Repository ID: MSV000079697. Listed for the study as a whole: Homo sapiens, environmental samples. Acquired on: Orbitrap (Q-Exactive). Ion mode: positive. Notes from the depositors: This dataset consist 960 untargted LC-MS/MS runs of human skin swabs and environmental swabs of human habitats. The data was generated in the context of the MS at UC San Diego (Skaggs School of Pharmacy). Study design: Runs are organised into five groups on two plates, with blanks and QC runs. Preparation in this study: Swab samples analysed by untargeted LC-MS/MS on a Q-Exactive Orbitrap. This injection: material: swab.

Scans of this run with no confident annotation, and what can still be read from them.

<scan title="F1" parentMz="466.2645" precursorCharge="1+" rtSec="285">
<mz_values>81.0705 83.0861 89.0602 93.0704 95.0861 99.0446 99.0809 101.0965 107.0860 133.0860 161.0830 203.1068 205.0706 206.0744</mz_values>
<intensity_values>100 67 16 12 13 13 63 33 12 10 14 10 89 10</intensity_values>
<ion>"C6H9+" "C6H11+" "C4H9O2+" "C7H9+" "C7H11+" "C5H7O2+" "C6H11O+" "C6H13O+" "C8H11+" "" "C10H11NO+•" "C13H15O2+" "C8H13O6+" ""</ion>
</scan>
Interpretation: Ion C21H40NO10+, likely [M+NH4]+ of C21H36O10; structure open. (p = 0.78)

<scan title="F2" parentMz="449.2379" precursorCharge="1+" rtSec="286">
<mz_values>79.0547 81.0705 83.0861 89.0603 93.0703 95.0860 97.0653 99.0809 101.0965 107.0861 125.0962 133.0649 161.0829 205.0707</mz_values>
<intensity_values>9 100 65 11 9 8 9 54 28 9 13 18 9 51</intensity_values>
<ion>"C6H7+" "C6H9+" "C6H11+" "C4H9O2+" "C7H9+" "C7H11+" "C6H9O+" "C6H11O+" "C6H13O+" "C8H11+" "" "C9H9O+" "" "C8H13O6+"</ion>
</scan>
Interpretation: Ion formula probably C21H37O10+. This ion alone may not settle the call. (p = 0.75)

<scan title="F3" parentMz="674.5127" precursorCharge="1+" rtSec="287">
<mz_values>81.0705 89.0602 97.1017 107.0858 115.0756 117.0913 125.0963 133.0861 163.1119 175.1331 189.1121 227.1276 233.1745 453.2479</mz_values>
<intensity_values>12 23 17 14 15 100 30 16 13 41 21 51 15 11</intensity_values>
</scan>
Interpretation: Small ions: 163.1119 C11H15O+, 117.0913 C6H13O2+, 115.0756 C6H11O2+, 107.0858 C8H11+, 97.1017 C7H13+, 89.0602 C4H9O2+, 81.0705 C6H9+. Commonly read as 89.0602 (polyethylene glycol unit), though other structures fit. No formula scored well. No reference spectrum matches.

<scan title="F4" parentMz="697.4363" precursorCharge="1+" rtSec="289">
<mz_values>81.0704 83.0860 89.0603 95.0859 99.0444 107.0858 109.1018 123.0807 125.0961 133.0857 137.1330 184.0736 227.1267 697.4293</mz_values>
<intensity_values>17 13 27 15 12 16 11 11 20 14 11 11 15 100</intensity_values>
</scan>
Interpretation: Small ions: 137.1330 C10H17+, 109.1018 C8H13+, 107.0858 C8H11+, 99.0444 C5H7O2+, 95.0859 C7H11+, 89.0603 C4H9O2+, 83.0860 C6H11+, 81.0704 C6H9+. Commonly read as 89.0603 (polyethylene glycol unit), though other structures fit. No formula scored well. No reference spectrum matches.

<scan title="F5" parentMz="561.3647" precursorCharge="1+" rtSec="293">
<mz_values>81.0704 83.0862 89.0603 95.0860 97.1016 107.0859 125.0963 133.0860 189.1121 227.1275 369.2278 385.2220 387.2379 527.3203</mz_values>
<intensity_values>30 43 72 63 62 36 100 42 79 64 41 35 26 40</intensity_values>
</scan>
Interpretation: Small ions: 107.0859 C8H11+, 97.1016 C7H13+, 95.0860 C7H11+, 89.0603 C4H9O2+, 83.0862 C6H11+, 81.0704 C6H9+. Commonly read as 89.0603 (polyethylene glycol unit), though other structures fit. Formula candidates: C29H53O10+ (score 0.28, explains 100%). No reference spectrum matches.

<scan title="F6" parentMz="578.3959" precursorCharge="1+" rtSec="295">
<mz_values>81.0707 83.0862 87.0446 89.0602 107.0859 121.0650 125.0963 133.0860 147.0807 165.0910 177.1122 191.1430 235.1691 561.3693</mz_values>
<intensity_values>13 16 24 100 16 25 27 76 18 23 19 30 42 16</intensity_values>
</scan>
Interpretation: Neutral losses: NH3 to 561.3693. Small ions: 121.0650 C8H9O+, 107.0859 C8H11+, 89.0602 C4H9O2+, 87.0446 C4H7O2+, 83.0862 C6H11+, 81.0707 C6H9+. Commonly read as 89.0602 (polyethylene glycol unit), though other structures fit. No formula scored well. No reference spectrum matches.

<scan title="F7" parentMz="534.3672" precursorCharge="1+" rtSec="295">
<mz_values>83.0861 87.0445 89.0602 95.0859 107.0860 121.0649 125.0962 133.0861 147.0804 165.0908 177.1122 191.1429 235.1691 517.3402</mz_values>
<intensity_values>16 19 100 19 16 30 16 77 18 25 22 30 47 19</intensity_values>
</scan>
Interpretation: Neutral losses: NH3 to 517.3402. Small ions: 121.0649 C8H9O+, 107.0860 C8H11+, 95.0859 C7H11+, 89.0602 C4H9O2+, 87.0445 C4H7O2+, 83.0861 C6H11+. Commonly read as 89.0602 (polyethylene glycol unit), though other structures fit. No formula scored well. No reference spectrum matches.

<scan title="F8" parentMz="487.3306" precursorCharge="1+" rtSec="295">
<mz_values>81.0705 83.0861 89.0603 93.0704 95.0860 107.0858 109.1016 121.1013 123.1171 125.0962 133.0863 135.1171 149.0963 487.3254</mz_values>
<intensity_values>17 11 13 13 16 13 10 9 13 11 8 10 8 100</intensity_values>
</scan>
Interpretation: Small ions: 149.0963 C10H13O+, 135.1171 C10H15+, 123.1171 C9H15+, 121.1013 C9H13+, 109.1016 C8H13+, 107.0858 C8H11+, 95.0860 C7H11+, 93.0704 C7H9+, 89.0603 C4H9O2+, 83.0861 C6H11+, 81.0705 C6H9+. Commonly read as 89.0603 (polyethylene glycol unit), though other structures fit. No formula scored well. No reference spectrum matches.

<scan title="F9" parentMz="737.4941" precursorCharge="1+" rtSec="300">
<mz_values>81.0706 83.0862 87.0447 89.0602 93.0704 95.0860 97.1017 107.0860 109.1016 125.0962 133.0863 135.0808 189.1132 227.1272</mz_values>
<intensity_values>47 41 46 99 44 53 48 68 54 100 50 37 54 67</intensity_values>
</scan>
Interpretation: Small ions: 109.1016 C8H13+, 107.0860 C8H11+, 97.1017 C7H13+, 95.0860 C7H11+, 93.0704 C7H9+, 89.0602 C4H9O2+, 87.0447 C4H7O2+, 83.0862 C6H11+, 81.0706 C6H9+. Commonly read as 89.0602 (polyethylene glycol unit), though other structures fit. Formula candidates: C40H69N2O10+ (score 0.26, explains 95%). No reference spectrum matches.

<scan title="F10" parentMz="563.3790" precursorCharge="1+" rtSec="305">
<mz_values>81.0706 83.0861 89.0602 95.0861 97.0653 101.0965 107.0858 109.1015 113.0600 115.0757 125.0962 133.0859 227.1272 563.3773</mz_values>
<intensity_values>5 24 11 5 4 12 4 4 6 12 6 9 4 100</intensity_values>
<ion>"C6H9+" "C6H11+" "C4H9O2+" "C7H11+" "C6H9O+" "C6H13O+" "C8H11+" "C8H13+" "C6H9O2+" "C6H11O2+" "" "" "C12H19O4+" "precursor"</ion>
</scan>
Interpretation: Ion formula probably C27H56NaO10+. This ion alone may not settle the call. (p = 0.73)

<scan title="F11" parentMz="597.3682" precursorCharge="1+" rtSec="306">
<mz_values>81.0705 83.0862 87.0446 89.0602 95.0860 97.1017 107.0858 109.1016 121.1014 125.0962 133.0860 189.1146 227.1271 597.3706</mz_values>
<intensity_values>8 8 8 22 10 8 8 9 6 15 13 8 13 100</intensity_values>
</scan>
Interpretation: Small ions: 121.1014 C9H13+, 109.1016 C8H13+, 107.0858 C8H11+, 97.1017 C7H13+, 95.0860 C7H11+, 89.0602 C4H9O2+, 87.0446 C4H7O2+, 83.0862 C6H11+, 81.0705 C6H9+. Commonly read as 89.0602 (polyethylene glycol unit), though other structures fit. No formula scored well. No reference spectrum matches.

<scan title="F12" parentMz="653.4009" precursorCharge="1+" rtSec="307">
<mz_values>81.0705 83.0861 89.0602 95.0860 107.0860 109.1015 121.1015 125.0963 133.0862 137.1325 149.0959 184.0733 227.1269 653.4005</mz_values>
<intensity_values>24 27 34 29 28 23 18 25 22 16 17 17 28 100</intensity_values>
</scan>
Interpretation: Small ions: 137.1325 C10H17+, 121.1015 C9H13+, 109.1015 C8H13+, 107.0860 C8H11+, 95.0860 C7H11+, 89.0602 C4H9O2+, 83.0861 C6H11+, 81.0705 C6H9+. Commonly read as 89.0602 (polyethylene glycol unit), though other structures fit. No formula scored well. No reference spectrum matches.

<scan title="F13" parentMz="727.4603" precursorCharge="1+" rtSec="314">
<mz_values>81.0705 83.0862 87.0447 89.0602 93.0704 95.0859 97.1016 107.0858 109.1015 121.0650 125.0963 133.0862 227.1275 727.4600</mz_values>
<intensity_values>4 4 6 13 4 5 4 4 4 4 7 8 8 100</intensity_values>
<ion>"C6H9+" "C6H11+" "C4H7O2+" "C4H9O2+" "C7H9+" "C7H11+" "C7H13+" "C8H11+" "C8H13+" "C8H9O+" "" "" "C12H19O4+" "precursor"</ion>
</scan>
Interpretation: [M+Na]+ of C37H68O12; a weak lead is CCCCCCCCCc1ccc(OCCOCCOCCOCCOCCOCCOCCOCCOCCOCCOCCO)cc1 or something close to it. This ion alone may not settle the call. (p = 0.51)

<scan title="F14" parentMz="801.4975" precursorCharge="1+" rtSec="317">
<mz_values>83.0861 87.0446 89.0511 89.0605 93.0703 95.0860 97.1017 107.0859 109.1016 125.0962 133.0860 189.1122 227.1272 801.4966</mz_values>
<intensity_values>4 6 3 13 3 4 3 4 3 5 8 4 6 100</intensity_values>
<ion>"C6H11+" "C4H7O2+" "" "C4H9O2+" "C7H9+" "C7H11+" "C7H13+" "C8H11+" "C8H13+" "" "" "C9H17O4+" "C12H19O4+" "precursor"</ion>
</scan>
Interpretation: Ion C40H74NaO14+, likely [M+Na]+ of C40H74O14; structure open. This ion alone may not settle the call. (p = 0.83)

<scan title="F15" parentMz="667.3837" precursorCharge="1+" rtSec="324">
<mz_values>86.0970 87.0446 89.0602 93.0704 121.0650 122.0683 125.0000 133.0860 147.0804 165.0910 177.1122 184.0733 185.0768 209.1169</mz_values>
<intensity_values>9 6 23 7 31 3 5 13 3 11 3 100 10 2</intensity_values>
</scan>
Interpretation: Small ions: 121.0650 C8H9O+, 93.0704 C7H9+, 89.0602 C4H9O2+, 87.0446 C4H7O2+, 86.0970 C5H12N+. Commonly read as 89.0602 (polyethylene glycol unit), though other structures fit. No formula scored well. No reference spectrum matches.
